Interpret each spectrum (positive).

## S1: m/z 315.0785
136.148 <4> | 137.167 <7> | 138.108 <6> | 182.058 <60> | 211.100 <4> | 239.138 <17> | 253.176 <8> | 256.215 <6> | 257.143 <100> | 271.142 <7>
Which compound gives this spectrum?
Ion formula probably C10H16N2NaO8+. A better scan would help confirm this. Much of the strong signal is not assigned to this ion. Elutes at 2.1 min.

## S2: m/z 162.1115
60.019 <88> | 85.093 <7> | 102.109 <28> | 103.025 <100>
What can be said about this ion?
Ion formula probably C7H16NO3+. A better scan would help confirm this. Much of the strong signal is not assigned to this ion. Elutes at 2.2 min.

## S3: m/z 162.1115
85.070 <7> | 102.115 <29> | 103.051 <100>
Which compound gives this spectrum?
Ion formula probably C7H16NO3+. A better scan would help confirm this. Much of the strong signal is not assigned to this ion. Elutes at 2.2 min.

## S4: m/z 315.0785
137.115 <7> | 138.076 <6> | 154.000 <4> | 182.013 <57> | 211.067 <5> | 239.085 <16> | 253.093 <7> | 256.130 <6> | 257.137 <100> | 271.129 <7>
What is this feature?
Ion formula probably C10H16N2NaO8+. A better scan would help confirm this. Much of the strong signal is not assigned to this ion. Elutes at 2.2 min.

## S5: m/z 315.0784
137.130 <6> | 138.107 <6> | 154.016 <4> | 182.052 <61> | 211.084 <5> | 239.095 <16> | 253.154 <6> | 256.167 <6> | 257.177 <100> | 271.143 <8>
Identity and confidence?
Ion formula probably C10H16N2NaO8+. A better scan would help confirm this. Much of the strong signal is not assigned to this ion. Elutes at 2.2 min.

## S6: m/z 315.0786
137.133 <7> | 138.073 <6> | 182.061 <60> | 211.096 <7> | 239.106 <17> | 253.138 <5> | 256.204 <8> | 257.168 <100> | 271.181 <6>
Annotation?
Ion formula probably C10H16N2NaO8+. A better scan would help confirm this. Much of the strong signal is not assigned to this ion. Elutes at 2.2 min.

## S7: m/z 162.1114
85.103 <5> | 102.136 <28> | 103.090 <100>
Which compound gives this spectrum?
Ion formula probably C7H16NO3+. A better scan would help confirm this. Much of the strong signal is not assigned to this ion. Elutes at 2.1 min.

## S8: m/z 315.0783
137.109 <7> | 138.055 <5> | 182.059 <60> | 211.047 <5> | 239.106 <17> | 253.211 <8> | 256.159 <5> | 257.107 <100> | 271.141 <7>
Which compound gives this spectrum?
Ion formula probably C10H16N2NaO8+. A better scan would help confirm this. Much of the strong signal is not assigned to this ion. Elutes at 2.1 min.

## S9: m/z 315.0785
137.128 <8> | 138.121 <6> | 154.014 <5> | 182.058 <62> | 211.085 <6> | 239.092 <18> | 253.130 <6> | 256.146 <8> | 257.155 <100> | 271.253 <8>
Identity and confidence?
Ion formula probably C10H16N2NaO8+. A better scan would help confirm this. Much of the strong signal is not assigned to this ion. Elutes at 2.1 min.

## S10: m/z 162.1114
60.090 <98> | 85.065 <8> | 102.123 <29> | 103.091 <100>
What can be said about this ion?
Ion formula probably C7H16NO3+. A better scan would help confirm this. Much of the strong signal is not assigned to this ion. Elutes at 2.2 min.

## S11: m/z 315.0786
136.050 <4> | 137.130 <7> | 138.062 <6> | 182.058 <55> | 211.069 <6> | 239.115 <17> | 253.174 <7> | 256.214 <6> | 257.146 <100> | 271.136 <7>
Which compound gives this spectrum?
Ion formula probably C10H16N2NaO8+. A better scan would help confirm this. Much of the strong signal is not assigned to this ion. Elutes at 2.2 min.

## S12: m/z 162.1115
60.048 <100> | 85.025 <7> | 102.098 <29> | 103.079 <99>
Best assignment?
The ion is C7H16NO3+. A better scan would help confirm this. Much of the strong signal is not assigned to this ion. Elutes at 2.2 min.

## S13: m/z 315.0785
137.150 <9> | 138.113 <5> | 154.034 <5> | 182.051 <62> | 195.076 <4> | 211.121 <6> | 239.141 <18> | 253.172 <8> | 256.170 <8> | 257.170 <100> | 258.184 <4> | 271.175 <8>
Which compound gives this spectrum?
Ion formula probably C10H16N2NaO8+. A better scan would help confirm this. Much of the strong signal is not assigned to this ion. Elutes at 2.2 min.

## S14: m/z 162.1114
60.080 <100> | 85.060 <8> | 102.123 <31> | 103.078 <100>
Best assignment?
Ion formula probably C7H16NO3+. A better scan would help confirm this. Much of the strong signal is not assigned to this ion. Elutes at 2.1 min.

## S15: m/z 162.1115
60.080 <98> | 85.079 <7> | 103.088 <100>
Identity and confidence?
Ion formula probably C7H16NO3+. A better scan would help confirm this. Much of the strong signal is not assigned to this ion. Elutes at 2.2 min.

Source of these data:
Sample origin: Homo sapiens
MS platform: LTQ Orbitrap Velos (Thermo Scientific)
Study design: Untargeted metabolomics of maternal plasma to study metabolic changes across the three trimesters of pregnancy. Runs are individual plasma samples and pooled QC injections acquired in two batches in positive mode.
Material: maternal plasma
Study: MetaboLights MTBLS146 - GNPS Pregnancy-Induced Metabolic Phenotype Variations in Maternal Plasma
